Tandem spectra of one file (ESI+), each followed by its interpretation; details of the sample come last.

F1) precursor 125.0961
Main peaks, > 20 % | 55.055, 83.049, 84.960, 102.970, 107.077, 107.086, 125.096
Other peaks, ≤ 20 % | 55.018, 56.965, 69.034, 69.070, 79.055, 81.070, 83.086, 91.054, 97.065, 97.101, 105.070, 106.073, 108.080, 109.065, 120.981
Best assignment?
Composition C8H13O+; not identified further. Much of the strong signal is not assigned to this ion. Retention 0.8 min.

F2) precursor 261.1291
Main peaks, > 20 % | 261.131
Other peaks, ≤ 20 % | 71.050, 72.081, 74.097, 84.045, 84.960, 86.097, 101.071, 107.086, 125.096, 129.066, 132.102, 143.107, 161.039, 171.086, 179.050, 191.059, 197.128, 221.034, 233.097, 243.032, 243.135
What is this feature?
Fragments with one fitting formula: 107.086 C8H11+, 71.050 C4H7O+. Retention 0.8 min.

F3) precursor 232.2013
Main peaks, > 20 % | 72.081 [C4H10N+ (C7H16N2O2 lost)], 85.029 [C4H5O2+ (C7H21N3 lost)], 86.097 [C5H12N+ (C6H14N2O2 lost)], 128.107 [C7H14NO+ (C4H12N2O lost)], 145.134 [C7H17N2O+ (C4H9NO lost)], 187.144 [C9H19N2O2+ (C2H7N lost)]
Other peaks, ≤ 20 % | 55.055, 60.081 [C3H10N+ (C8H16N2O2 lost)], 72.045, 73.084, 84.045 [C4H6NO+ (C7H20N2O lost)], 87.100, 112.022, 114.037, 130.032, 132.102 [C6H14NO2+ (C5H12N2 lost)], 169.061, 169.134 [C9H17N2O+ (C2H9NO lost)], 173.081, 185.165, 188.148, 215.050
What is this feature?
Ion C11H26N3O2+, likely [M+NH4]+ of C11H22N2O2; structure open. Likely class: Carboxylic acids and derivatives. Retention 0.9 min.

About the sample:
Source: Homo sapiens
Instrument: Q Exactive
Sample: material: vagina; clinical group: healthy; method: C18 positive ESI, Q Exactive; extract: ethanol-water (9:1)
Dataset: Amerindians UrbanizationGradient
Accession: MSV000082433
